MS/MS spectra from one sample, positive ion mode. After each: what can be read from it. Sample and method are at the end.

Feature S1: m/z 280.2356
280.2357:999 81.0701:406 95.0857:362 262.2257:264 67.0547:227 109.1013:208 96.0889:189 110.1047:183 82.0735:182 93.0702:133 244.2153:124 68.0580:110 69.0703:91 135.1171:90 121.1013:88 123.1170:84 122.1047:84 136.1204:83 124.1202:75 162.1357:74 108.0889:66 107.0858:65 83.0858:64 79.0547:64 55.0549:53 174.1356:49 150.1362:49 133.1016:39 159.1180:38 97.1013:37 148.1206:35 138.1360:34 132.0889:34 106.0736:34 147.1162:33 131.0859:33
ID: The ion is C18H31O2+. Class: Fatty Acyls. What was isolated is the M+1 isotope of that ion. Confidence 0.98. Eluted at 8.1 min.

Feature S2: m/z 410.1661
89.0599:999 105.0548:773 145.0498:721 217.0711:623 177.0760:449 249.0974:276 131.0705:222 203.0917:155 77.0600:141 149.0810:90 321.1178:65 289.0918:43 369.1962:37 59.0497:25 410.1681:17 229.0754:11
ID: Ion C16H28NO11+, likely [M+NH4]+ of C16H24O11; structure open. Class: Carboxylic acids and derivatives. Confidence 0.82. Eluted at 8.3 min.
Annotated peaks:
- 410.1681 = C16H28NO11+ (precursor)
- 321.1178 = C13H21O9+ (C3H7NO2 lost)
- 289.0918 = C12H17O8+ (C4H11NO3 lost)
- 249.0974 = C10H17O7+ (C6H11NO4 lost)
- 217.0711 = C9H13O6+ (C7H15NO5 lost)
- 203.0917 = C9H15O5+
- 177.0760 = C7H13O5+
- 149.0810 = C6H13O4+
- 145.0498 = C6H9O4+
- 131.0705 = C6H11O3+
- 105.0548 = C4H9O3+
- 89.0599 = C4H9O2+
- 77.0600 = C3H9O2+
Possible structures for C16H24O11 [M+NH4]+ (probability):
- COC(=O)C(C)OC(=O)C(C)OC(=O)C(C)OC(=O)C(C)OC(=O)C(C)O (in silico): 0.10
- CC(C=O)OC(=O)C(C)OC(=O)OCCCOC(=O)C(C)OC(=O)C(C)O: 0.03
- not listed: 0.87

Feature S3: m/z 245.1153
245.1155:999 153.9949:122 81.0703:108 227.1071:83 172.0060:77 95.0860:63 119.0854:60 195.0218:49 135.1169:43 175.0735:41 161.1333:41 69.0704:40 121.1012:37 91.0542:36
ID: Tentative composition C13H18NaO3+. This ion alone may not settle the call. Confidence 0.88. Eluted at 8.3 min.
Annotated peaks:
- 245.1155 = C13H18NaO3+ (precursor)
- 175.0735 = C9H12NaO2+ (C4H6O lost)
- 161.1333 = C12H17+ (CHNaO3 lost)
- 119.0854 = C9H11+ (C4H7NaO3 lost)
- 95.0860 = C7H11+ (C6H7NaO3 lost)
- 91.0542 = C7H7+ (C6H11NaO3 lost)
- 81.0703 = C6H9+ (C7H9NaO3 lost)
- 69.0704 = C5H9+ (C8H9NaO3 lost)

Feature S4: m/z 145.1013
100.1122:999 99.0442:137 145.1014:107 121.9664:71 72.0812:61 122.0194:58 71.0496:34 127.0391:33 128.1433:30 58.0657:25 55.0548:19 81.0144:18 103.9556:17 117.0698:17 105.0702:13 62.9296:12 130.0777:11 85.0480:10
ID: The ion is C11H13+. This ion alone may not settle the call. Some main peaks are unassigned, so the spectrum may be mixed. Eluted at 8.4 min.

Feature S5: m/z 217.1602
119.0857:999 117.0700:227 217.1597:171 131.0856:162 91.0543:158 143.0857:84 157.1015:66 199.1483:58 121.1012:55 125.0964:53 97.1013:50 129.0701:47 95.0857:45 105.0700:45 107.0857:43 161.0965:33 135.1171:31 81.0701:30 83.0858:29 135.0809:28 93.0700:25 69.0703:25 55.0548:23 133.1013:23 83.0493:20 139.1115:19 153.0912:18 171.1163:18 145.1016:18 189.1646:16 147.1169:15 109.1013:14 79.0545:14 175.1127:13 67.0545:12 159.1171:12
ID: Low-mass fragments fit 157.1015 C12H13+, 143.0857 C11H11+, 131.0856 C10H11+, 125.0964 C8H13O+, 119.0857 C9H11+, 117.0700 C9H9+, 91.0543 C7H7+. Possible markers: 91.0543 (benzyl or tropylium). Eluted at 8.4 min.

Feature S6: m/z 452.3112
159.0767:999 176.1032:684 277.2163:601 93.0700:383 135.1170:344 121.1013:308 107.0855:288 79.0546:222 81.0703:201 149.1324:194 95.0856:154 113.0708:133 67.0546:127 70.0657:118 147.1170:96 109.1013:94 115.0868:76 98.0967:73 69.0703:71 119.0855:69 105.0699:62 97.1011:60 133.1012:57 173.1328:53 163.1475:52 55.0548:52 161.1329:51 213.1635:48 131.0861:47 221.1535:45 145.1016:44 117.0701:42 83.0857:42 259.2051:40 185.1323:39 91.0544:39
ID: Ion C24H42N3O5+, likely [M+H]+ of C24H41N3O5; structure open. Confidence 0.77. Eluted at 8.5 min.
Annotated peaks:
- 277.2163 = C18H29O2+ (C6H13N3O3 lost)
- 259.2051 = C18H27O+ (C6H15N3O4 lost)
- 221.1535 = C14H21O2+
- 213.1635 = C16H21+
- 176.1032 = C6H14N3O3+
- 173.1328 = C13H17+
- 163.1475 = C12H19+
- 161.1329 = C12H17+
- 159.0767 = C6H11N2O3+
- 149.1324 = C11H17+
- 147.1170 = C11H15+
- 145.1016 = C11H13+
- 131.0861 = C10H11+
- 119.0855 = C9H11+
- 117.0701 = C9H9+
- 115.0868 = C5H11N2O+
- 113.0708 = C5H9N2O+
- 109.1013 = C8H13+
- 107.0855 = C8H11+
- 105.0699 = C8H9+
- 98.0967 = C6H12N+
- 97.1011 = C7H13+
- 95.0856 = C7H11+
- 93.0700 = C7H9+
- 83.0857 = C6H11+
- 81.0703 = C6H9+
- 79.0546 = C6H7+
- 70.0657 = C4H8N+
- 69.0703 = C5H9+
- 67.0546 = C5H7+
- 55.0548 = C4H7+

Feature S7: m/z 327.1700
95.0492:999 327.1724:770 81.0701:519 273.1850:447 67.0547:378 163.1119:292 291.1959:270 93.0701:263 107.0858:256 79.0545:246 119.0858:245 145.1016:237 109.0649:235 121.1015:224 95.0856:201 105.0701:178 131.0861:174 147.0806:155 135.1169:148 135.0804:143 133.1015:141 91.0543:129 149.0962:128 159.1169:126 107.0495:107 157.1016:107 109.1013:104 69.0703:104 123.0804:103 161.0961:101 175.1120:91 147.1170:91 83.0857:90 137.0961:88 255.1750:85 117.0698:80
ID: Low-mass fragments fit 163.1119 C11H15O+, 159.1169 C12H15+, 157.1016 C12H13+, 149.0962 C10H13O+, 147.1170 C11H15+, 145.1016 C11H13+, 137.0961 C9H13O+, 135.0804 C9H11O+, 131.0861 C10H11+, 123.0804 C8H11O+, 119.0858 C9H11+, 117.0698 C9H9+, 109.1013 C8H13+, 109.0649 C7H9O+, 107.0858 C8H11+, 107.0495 C7H7O+, 105.0701 C8H9+, 95.0856 C7H11+, 95.0492 C6H7O+, 93.0701 C7H9+, 91.0543 C7H7+, 83.0857 C6H11+, 81.0701 C6H9+, 79.0545 C6H7+, 69.0703 C5H9+, 67.0547 C5H7+. Eluted at 8.5 min.

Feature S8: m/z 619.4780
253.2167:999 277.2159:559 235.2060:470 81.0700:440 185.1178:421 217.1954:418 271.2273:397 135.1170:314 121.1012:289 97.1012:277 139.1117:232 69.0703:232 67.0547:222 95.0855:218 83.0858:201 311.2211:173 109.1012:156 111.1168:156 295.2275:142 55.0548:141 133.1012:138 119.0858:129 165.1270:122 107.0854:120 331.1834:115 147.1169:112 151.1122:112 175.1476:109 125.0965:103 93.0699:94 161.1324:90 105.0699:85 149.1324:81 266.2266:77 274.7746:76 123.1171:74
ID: Formula candidates: C34H67O9+ (100% of fragment height). If right, neutral C34H66O9, [M+H]+. If C34H67O9+: main product ions: 311.2211 C18H31O4+, 295.2275 C18H31O3+, 277.2159 C18H29O2+, 271.2273 C16H31O3+, 253.2167 C16H29O2+, 235.2060 C16H27O+, 217.1954 C16H25+, 185.1178 C10H17O3+, 175.1476 C13H19+, 165.1270 C11H17O+, 161.1324 C12H17+, 151.1122 C10H15O+, 149.1324 C11H17+, 147.1169 C11H15+, 139.1117 C9H15O+, 125.0965 C8H13O+, 123.1171 C9H15+, 119.0858 C9H11+, 111.1168 C8H15+, 109.1012 C8H13+, 107.0854 C8H11+, 105.0699 C8H9+, 97.1012 C7H13+, 95.0855 C7H11+, 93.0699 C7H9+, 83.0858 C6H11+, 81.0700 C6H9+, 69.0703 C5H9+, 67.0547 C5H7+, 55.0548 C4H7+. Eluted at 8.5 min.

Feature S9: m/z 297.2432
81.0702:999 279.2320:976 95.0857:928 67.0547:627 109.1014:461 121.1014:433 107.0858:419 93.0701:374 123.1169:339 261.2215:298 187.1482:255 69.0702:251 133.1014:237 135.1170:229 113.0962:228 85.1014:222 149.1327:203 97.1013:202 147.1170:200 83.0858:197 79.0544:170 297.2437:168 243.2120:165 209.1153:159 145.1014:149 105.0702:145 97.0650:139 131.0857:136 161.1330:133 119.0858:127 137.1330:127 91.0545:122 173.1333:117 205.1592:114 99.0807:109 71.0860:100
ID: Tentatively the lipid FA 18:1;O2 (C18H34O4, [M+H-H2O]+). Confidence 0.55. Eluted at 8.5 min.
Annotated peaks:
- 297.2437 = C18H33O3+ (precursor)
- 279.2320 = C18H31O2+ (H2O lost)
- 261.2215 = C18H29O+ (2 H2O lost)
- 161.1330 = C12H17+ (C6H16O3 lost)
- 149.1327 = C11H17+ (C7H16O3 lost)
- 147.1170 = C11H15+ (C7H18O3 lost)
- 145.1014 = C11H13+ (C7H20O3 lost)
- 137.1330 = C10H17+ (C8H16O3 lost)
- 131.0857 = C10H11+ (C8H22O3 lost)
- 123.1169 = C9H15+ (C9H18O3 lost)
- 119.0858 = C9H11+ (C9H22O3 lost)
- 113.0962 = C7H13O+ (C11H20O2 lost)
- 109.1014 = C8H13+ (C10H20O3 lost)
- 107.0858 = C8H11+ (C10H22O3 lost)
- 105.0702 = C8H9+ (C10H24O3 lost)
- 99.0807 = C6H11O+ (C12H22O2 lost)
- 97.1013 = C7H13+
- 97.0650 = C6H9O+
- 95.0857 = C7H11+
- 93.0701 = C7H9+
- 91.0545 = C7H7+
- 85.1014 = C6H13+
- 83.0858 = C6H11+
- 81.0702 = C6H9+
- 79.0544 = C6H7+
- 71.0860 = C5H11+
- 69.0702 = C5H9+
- 67.0547 = C5H7+

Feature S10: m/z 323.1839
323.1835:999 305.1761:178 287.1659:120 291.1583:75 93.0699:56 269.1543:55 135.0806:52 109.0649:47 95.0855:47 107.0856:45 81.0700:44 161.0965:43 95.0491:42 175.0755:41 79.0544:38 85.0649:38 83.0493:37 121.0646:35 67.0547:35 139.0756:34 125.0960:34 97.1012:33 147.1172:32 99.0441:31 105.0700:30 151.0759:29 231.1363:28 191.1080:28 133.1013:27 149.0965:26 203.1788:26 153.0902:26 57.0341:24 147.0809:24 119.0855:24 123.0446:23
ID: Ion C16H28NaO5+, likely [M+Na]+ of C16H28O5; structure open. This ion alone may not settle the call. Confidence 0.79. Eluted at 8.5 min.
Annotated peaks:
- 323.1835 = C16H28NaO5+ (precursor)
- 231.1363 = C13H20NaO2+ (C3H8O3 lost)
- 203.1788 = C15H23+ (CH5NaO5 lost)
- 175.0755 = C11H11O2+ (C5H17NaO3 lost)
- 161.0965 = C11H13O+ (C5H15NaO4 lost)
- 151.0759 = C9H11O2+ (C7H17NaO3 lost)
- 149.0965 = C10H13O+ (C6H15NaO4 lost)
- 147.1172 = C11H15+ (C5H13NaO5 lost)
- 147.0809 = C10H11O+ (C6H17NaO4 lost)
- 139.0756 = C8H11O2+ (C8H17NaO3 lost)
- 135.0806 = C9H11O+ (C7H17NaO4 lost)
- 125.0960 = C8H13O+ (C8H15NaO4 lost)
- 123.0446 = C7H7O2+
- 121.0646 = C8H9O+
- 119.0855 = C9H11+
- 109.0649 = C7H9O+
- 107.0856 = C8H11+
- 105.0700 = C8H9+
- 99.0441 = C5H7O2+
- 97.1012 = C7H13+
- 95.0855 = C7H11+
- 95.0491 = C6H7O+
- 93.0699 = C7H9+
- 85.0649 = C5H9O+
- 83.0493 = C5H7O+
- 81.0700 = C6H9+
- 79.0544 = C6H7+
- 67.0547 = C5H7+
- 57.0341 = C3H5O+

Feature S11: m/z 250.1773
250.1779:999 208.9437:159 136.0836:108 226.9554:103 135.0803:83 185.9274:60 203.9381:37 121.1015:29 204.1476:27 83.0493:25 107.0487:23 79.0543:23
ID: The ion is C13H25NNaO2+. This ion alone may not settle the call. Eluted at 8.6 min.

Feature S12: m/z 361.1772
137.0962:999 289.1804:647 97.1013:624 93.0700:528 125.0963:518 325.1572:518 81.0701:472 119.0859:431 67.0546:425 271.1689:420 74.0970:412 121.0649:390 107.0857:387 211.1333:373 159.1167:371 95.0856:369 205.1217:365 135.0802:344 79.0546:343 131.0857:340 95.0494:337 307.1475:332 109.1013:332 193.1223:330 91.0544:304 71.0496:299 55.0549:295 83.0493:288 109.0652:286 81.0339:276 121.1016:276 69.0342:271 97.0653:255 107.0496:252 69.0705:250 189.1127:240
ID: Precursor loses 2 H2O to 325.1572. Low-mass fragments fit 159.1167 C12H15+, 137.0962 C9H13O+, 135.0802 C9H11O+, 131.0857 C10H11+, 125.0963 C8H13O+, 121.0649 C8H9O+, 119.0859 C9H11+, 109.1013 C8H13+, 109.0652 C7H9O+, 107.0857 C8H11+, 107.0496 C7H7O+, 97.1013 C7H13+, 97.0653 C6H9O+, 95.0856 C7H11+, 95.0494 C6H7O+, 93.0700 C7H9+, 91.0544 C7H7+, 83.0493 C5H7O+, 81.0701 C6H9+, 81.0339 C5H5O+, 79.0546 C6H7+, 74.0970 C4H12N+, 71.0496 C4H7O+, 69.0705 C5H9+, 67.0546 C5H7+, 55.0549 C4H7+. Possible markers: 91.0544 (benzyl or tropylium). Eluted at 8.8 min.

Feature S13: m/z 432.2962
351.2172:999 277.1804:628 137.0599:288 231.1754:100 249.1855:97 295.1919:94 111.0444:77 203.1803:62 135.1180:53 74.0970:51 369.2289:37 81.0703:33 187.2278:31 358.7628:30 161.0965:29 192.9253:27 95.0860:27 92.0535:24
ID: Low-mass fragments fit 111.0444 C6H7O2+, 74.0970 C4H12N+. Eluted at 8.8 min.

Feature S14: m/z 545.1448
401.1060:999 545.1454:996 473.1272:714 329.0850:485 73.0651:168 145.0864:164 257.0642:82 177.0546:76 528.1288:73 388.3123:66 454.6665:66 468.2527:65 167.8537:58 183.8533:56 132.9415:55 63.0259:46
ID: Low-mass fragments fit 145.0864 C7H13O3+, 73.0651 C4H9O+. Eluted at 8.8 min.

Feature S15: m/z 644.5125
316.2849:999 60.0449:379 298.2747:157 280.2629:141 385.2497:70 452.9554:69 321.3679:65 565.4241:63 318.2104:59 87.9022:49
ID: Tentative composition C36H70NO8+. Confidence 0.52. Eluted at 8.9 min.
Annotated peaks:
- 316.2849 = C18H38NO3+
- 298.2747 = C18H36NO2+
- 280.2629 = C18H34NO+
- 60.0449 = C2H6NO+

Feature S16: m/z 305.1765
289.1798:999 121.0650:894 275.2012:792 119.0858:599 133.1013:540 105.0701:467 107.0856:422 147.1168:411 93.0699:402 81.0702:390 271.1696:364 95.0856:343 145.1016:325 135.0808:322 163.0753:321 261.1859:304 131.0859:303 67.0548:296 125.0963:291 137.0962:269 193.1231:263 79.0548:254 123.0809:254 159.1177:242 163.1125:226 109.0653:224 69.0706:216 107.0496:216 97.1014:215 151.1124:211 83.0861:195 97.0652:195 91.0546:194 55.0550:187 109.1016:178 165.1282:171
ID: Tentative composition C18H25O4+. Confidence 0.74. Eluted at 8.9 min.
Annotated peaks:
- 261.1859 = C17H25O2+ (CO2 lost)
- 193.1231 = C12H17O2+ (C6H8O2 lost)
- 165.1282 = C11H17O+ (C7H8O3 lost)
- 163.1125 = C11H15O+ (C7H10O3 lost)
- 163.0753 = C10H11O2+ (C8H14O2 lost)
- 159.1177 = C12H15+ (C6H10O4 lost)
- 151.1124 = C10H15O+ (C8H10O3 lost)
- 147.1168 = C11H15+ (C7H10O4 lost)
- 145.1016 = C11H13+ (C7H12O4 lost)
- 137.0962 = C9H13O+ (C9H12O3 lost)
- 135.0808 = C9H11O+ (C9H14O3 lost)
- 131.0859 = C10H11+ (C8H14O4 lost)
- 125.0963 = C8H13O+ (C10H12O3 lost)
- 123.0809 = C8H11O+ (C10H14O3 lost)
- 121.0650 = C8H9O+ (C10H16O3 lost)
- 119.0858 = C9H11+ (C9H14O4 lost)
- 109.1016 = C8H13+ (C10H12O4 lost)
- 109.0653 = C7H9O+ (C11H16O3 lost)
- 107.0856 = C8H11+ (C10H14O4 lost)
- 107.0496 = C7H7O+ (C11H18O3 lost)
- 105.0701 = C8H9+
- 97.1014 = C7H13+
- 97.0652 = C6H9O+
- 95.0856 = C7H11+
- 93.0699 = C7H9+
- 91.0546 = C7H7+
- 83.0861 = C6H11+
- 81.0702 = C6H9+
- 79.0548 = C6H7+
- 69.0706 = C5H9+
- 67.0548 = C5H7+
- 55.0550 = C4H7+

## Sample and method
MS platform: Q Exactive
Study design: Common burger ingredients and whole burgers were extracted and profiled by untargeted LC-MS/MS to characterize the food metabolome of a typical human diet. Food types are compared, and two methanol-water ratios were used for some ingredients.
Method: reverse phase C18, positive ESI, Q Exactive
Extract: methanol-water 1:1
Material: Pickles
Project: Burger ingredients common human diet
